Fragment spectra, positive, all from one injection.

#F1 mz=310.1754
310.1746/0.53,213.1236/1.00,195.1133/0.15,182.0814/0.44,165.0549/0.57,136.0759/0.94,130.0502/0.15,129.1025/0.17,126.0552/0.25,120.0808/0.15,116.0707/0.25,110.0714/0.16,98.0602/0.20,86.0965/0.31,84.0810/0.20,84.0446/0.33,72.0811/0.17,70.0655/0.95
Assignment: Fragments with one fitting formula: 136.0759 C8H10NO+, 84.0446 C4H6NO+, 70.0655 C4H8N+. Tentative formulas, best first: C15H24N3O4+ (score 0.17, explains 100%). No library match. Eluted at 35 s.

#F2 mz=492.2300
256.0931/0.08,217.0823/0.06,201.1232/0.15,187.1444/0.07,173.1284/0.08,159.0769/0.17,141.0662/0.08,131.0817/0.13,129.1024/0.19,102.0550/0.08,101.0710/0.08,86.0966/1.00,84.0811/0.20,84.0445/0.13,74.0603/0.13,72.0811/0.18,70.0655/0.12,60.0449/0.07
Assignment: Fragments with one fitting formula: 86.0966 C5H12N+, 84.0811 C5H10N+, 72.0811 C4H10N+. Tentative formulas, best first: C19H34N5O10+ (score 0.15, explains 100%). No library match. Eluted at 36 s.

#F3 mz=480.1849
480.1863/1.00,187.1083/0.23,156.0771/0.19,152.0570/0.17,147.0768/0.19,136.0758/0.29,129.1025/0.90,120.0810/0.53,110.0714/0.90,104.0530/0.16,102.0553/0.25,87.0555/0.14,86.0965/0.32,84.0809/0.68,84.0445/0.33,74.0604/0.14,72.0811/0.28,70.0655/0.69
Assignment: Fragments with one fitting formula: 110.0714 C5H8N3+, 84.0809 C5H10N+, 70.0655 C4H8N+. Formula: undetermined. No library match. Eluted at 36 s.

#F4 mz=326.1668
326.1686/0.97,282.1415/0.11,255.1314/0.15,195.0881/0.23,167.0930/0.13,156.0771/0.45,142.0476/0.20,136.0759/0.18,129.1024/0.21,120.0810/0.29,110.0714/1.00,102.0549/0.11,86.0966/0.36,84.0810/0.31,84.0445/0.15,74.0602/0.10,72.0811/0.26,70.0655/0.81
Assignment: Main product ions: 110.0714 C5H8N3+, 70.0655 C4H8N+. Ion formula probably C13H25N3NaO5+. Confidence 0.80. Eluted at 36 s.

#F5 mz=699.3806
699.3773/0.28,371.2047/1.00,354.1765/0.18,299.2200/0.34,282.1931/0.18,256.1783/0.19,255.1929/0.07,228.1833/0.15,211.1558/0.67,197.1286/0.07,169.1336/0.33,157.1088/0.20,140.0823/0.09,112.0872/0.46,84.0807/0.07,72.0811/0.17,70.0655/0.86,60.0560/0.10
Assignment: Fragments with one fitting formula: 112.0872 C5H10N3+, 72.0811 C4H10N+, 70.0655 C4H8N+. Formula: undetermined. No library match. Eluted at 37 s.

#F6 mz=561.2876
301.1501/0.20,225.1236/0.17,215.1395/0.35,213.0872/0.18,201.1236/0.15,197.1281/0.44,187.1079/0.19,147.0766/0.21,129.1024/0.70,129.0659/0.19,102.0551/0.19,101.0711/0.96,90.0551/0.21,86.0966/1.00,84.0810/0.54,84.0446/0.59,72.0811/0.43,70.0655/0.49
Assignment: Fragment formulas: 101.0711 C4H9N2O+, 86.0966 C5H12N+, 84.0810 C5H10N+, 84.0446 C4H6NO+. C23H41N6O10+; most likely C23H40N6O10 as [M+H]+. No structure assigned. Confidence 0.89. Eluted at 37 s.

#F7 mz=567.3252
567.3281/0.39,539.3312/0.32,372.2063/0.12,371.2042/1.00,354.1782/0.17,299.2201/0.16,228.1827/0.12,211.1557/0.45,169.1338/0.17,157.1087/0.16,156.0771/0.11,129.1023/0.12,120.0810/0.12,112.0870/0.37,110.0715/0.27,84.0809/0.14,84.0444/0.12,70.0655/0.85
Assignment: Losses from the precursor: CO to 539.3312. Ion formula probably C25H43N8O7+. Another ion of the same compound would help confirm this. Confidence 0.82. Eluted at 37 s.

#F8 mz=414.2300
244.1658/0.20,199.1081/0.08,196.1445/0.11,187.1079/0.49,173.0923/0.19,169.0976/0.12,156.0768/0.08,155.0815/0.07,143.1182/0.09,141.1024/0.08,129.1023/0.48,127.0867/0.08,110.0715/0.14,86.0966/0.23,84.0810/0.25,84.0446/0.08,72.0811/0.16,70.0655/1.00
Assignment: Fragments with one fitting formula: 86.0966 C5H12N+, 84.0810 C5H10N+, 70.0655 C4H8N+. Formula: undetermined. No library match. Eluted at 37 s.

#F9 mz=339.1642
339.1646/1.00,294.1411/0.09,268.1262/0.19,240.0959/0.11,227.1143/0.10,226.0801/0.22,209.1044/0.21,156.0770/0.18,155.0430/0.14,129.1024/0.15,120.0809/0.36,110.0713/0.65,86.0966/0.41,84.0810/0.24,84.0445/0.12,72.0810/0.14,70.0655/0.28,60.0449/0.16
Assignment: Fragment formulas: 226.0801 C7H13N3NaO4+, 120.0809 C8H10N+, 110.0713 C5H8N3+, 86.0966 C5H12N+, 84.0810 C5H10N+, 70.0655 C4H8N+. Ion formula probably C13H24N4NaO5+. Confidence 0.53. Eluted at 38 s.

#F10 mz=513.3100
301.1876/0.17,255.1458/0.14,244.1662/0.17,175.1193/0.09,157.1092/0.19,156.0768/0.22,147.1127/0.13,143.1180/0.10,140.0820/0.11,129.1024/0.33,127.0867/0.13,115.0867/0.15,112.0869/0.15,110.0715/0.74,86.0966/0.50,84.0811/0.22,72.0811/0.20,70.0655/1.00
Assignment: Fragments with one fitting formula: 110.0715 C5H8N3+, 86.0966 C5H12N+, 70.0655 C4H8N+. Tentative formulas, best first: C25H45N4O5S+ (score 0.16, explains 100%). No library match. Eluted at 38 s.

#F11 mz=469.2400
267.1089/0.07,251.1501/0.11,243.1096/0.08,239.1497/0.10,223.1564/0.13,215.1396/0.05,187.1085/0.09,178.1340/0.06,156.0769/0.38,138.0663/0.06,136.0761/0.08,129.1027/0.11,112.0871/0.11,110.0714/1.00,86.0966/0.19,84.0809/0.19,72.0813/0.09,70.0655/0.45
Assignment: C20H33N6O7+; most likely C20H32N6O7 as [M+H]+. No structure assigned. Class: Polypeptides. This scan alone may not settle the call. Confidence 0.90. Eluted at 38 s.
Structure candidates for C20H32N6O7 [M+H]+, most likely first: 9% CC(C)CC(NC(=O)C(C)NC(=O)C(CCC(=O)O)NC(=O)C(N)Cc1cnc[nH]1)C(=O)O (in silico); 6% CCC(C)C(NC(=O)C(C)NC(=O)C(CCC(=O)O)NC(=O)C(N)Cc1cnc[nH]1)C(=O)O (in silico); 85% something else

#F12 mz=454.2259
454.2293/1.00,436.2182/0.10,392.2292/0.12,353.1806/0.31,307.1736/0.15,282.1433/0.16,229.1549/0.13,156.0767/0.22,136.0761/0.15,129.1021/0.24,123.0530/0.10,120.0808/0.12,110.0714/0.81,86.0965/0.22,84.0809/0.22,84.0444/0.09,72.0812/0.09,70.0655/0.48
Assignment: Main product ions: 110.0714 C5H8N3+, 70.0655 C4H8N+. Ion formula probably C18H33N5NaO7+. Confidence 0.63. Eluted at 38 s.
Structure candidates for C18H33N5O7 [M+Na]+, most likely first: 9% CC(C)CC(NC(=O)C(N)CCC(N)=O)C(=O)NC(C)C(=O)NC(C(=O)O)C(C)O (in silico); 4% CCC(C)C(NC(=O)C(N)CCC(N)=O)C(=O)NC(C)C(=O)NC(C(=O)O)C(C)O (in silico); 87% something else

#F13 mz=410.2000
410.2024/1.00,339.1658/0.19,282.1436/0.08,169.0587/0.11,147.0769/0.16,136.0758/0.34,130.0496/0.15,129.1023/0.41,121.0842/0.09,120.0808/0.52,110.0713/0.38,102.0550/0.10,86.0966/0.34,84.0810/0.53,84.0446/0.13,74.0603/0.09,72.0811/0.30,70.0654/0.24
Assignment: C16H29N5NaO6+; most likely C16H29N5O6 as [M+Na]+. No structure assigned. This scan alone may not settle the call. Confidence 0.84. Eluted at 39 s.

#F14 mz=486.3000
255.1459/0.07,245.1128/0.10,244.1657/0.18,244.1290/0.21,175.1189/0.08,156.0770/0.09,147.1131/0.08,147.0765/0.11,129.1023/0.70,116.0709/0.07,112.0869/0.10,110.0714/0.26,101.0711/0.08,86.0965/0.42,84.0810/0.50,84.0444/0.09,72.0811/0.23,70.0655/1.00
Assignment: Fragments with one fitting formula: 86.0965 C5H12N+, 84.0810 C5H10N+, 70.0655 C4H8N+. Tentative formulas, best first: C24H44N3O5S+ (score 0.50, explains 97%). If right, neutral C24H43N3O5S, [M+H]+. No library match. Eluted at 39 s.

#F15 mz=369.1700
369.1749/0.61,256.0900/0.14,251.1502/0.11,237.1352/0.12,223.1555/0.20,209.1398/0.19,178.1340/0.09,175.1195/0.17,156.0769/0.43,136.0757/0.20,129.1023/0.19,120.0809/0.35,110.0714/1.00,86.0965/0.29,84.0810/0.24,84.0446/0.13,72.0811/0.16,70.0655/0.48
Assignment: Fragments with one fitting formula: 156.0769 C6H10N3O2+, 110.0714 C5H8N3+, 70.0655 C4H8N+. Formula: undetermined. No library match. Eluted at 39 s.

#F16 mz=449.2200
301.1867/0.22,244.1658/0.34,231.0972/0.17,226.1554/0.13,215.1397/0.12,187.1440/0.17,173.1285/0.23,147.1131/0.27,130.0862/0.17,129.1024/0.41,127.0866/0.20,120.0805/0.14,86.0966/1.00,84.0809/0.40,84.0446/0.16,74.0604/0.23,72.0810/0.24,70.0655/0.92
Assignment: Fragments with one fitting formula: 86.0966 C5H12N+, 84.0809 C5H10N+, 70.0655 C4H8N+. Formula: undetermined. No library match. Eluted at 40 s.

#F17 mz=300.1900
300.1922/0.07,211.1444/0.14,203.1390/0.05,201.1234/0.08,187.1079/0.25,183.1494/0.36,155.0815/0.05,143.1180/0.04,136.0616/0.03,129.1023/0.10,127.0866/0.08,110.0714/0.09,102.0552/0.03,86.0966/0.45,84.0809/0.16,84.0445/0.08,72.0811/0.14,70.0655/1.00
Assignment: Fragment formulas: 187.1079 C8H15N2O3+, 183.1494 C10H19N2O+, 86.0966 C5H12N+, 84.0809 C5H10N+, 72.0811 C4H10N+, 70.0655 C4H8N+. C14H26N3O4+; most likely C14H25N3O4 as [M+H]+. No structure assigned. Confidence 0.96. Eluted at 40 s.
Structure candidates for C14H25N3O4 [M+H]+, most likely first: 16% Ile-Pro-Ala, CCC(C)C(N)C(=O)N1CCCC1C(=O)NC(C)C(=O)O; 11% Leu-Pro-Ala, CC(C)CC(N)C(=O)N1CCCC1C(=O)NC(C)C(=O)O; 73% something else

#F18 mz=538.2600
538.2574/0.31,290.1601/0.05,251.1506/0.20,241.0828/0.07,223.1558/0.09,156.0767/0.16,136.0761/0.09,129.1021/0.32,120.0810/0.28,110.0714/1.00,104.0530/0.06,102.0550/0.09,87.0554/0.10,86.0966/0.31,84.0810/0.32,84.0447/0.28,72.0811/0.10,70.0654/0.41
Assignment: Ion formula probably C23H36N7O8+. Another ion of the same compound would help confirm this. Confidence 0.65. Eluted at 40 s.

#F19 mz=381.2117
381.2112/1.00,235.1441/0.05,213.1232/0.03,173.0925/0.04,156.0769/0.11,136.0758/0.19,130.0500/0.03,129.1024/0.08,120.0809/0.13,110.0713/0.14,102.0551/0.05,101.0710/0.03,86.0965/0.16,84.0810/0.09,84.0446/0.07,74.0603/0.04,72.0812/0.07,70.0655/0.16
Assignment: Fragments with one fitting formula: 136.0758 C8H10NO+, 86.0965 C5H12N+, 70.0655 C4H8N+. Tentative formulas, best first: C18H29N4O5+ (score 0.46, explains 94%). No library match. Eluted at 41 s.

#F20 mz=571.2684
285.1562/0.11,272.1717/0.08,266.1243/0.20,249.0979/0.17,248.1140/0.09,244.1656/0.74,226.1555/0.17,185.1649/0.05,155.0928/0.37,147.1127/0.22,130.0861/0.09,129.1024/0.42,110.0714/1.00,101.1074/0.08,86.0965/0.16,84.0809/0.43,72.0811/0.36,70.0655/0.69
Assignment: Fragment formulas: 244.1656 C11H22N3O3+, 110.0714 C5H8N3+, 84.0809 C5H10N+, 70.0655 C4H8N+. [M+H]+ of C23H38N8O7S; probably CSCCC(NC(=O)C(NC(=O)CNC(=O)C(CCC(N)=O)NC(=O)C(N)Cc1cnc[nH]1)C(C)C)C(=O)O or a near isomer. Confidence 0.70. Eluted at 41 s.
Structure candidates for C23H38N8O7S [M+H]+, most likely first: 70% CSCCC(NC(=O)C(NC(=O)CNC(=O)C(CCC(N)=O)NC(=O)C(N)Cc1cnc[nH]1)C(C)C)C(=O)O; 30% something else

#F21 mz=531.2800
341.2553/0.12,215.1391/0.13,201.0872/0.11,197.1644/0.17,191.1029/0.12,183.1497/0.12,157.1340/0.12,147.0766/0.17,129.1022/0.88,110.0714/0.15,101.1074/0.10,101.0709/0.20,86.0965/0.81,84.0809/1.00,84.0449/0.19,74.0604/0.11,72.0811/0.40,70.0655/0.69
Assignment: Fragments with one fitting formula: 86.0965 C5H12N+, 84.0809 C5H10N+, 70.0655 C4H8N+. Formula: undetermined. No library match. Eluted at 42 s.

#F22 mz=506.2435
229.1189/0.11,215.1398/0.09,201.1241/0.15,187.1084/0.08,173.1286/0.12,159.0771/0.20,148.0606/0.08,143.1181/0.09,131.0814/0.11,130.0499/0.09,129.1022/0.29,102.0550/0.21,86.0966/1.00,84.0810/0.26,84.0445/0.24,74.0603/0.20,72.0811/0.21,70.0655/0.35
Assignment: Ion formula probably C20H36N5O10+. Another ion of the same compound would help confirm this. Confidence 0.56. Eluted at 42 s.

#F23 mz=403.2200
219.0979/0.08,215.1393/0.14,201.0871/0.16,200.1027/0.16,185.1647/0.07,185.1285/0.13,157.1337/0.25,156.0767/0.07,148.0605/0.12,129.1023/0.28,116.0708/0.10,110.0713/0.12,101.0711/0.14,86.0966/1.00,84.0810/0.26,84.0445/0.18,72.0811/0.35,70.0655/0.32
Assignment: Peaks explained: 86.0966 C5H12N+, 72.0811 C4H10N+. Ion formula probably C17H31N4O7+. Confidence 0.53. Eluted at 42 s.

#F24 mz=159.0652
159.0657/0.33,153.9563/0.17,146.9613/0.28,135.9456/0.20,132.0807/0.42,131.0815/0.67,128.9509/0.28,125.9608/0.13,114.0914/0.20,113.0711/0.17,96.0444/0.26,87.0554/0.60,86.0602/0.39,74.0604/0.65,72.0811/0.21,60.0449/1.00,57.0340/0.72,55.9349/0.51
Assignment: Fragments with one fitting formula: 87.0554 C3H7N2O+, 86.0602 C4H8NO+, 57.0340 C3H5O+. Formula: undetermined. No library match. Eluted at 42 s.

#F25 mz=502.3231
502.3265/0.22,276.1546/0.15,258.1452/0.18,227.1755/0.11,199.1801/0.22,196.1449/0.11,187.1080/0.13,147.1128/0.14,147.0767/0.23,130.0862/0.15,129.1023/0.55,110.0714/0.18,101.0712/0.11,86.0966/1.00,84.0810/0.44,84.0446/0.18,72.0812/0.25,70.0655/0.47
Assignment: C23H44N5O7+; most likely C23H43N5O7 as [M+H]+. No structure assigned. Class: Polypeptides. This scan alone may not settle the call. Confidence 0.91. Eluted at 42 s.

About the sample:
Organism: Mus musculus
Instrument: Q Exactive
Study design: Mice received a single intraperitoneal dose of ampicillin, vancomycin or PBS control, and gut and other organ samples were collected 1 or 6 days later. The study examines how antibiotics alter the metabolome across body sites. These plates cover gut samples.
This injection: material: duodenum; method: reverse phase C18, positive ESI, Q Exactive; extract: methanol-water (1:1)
Data set: ABX 3D Mouse Plates 1-16
Tags: 3DMouse
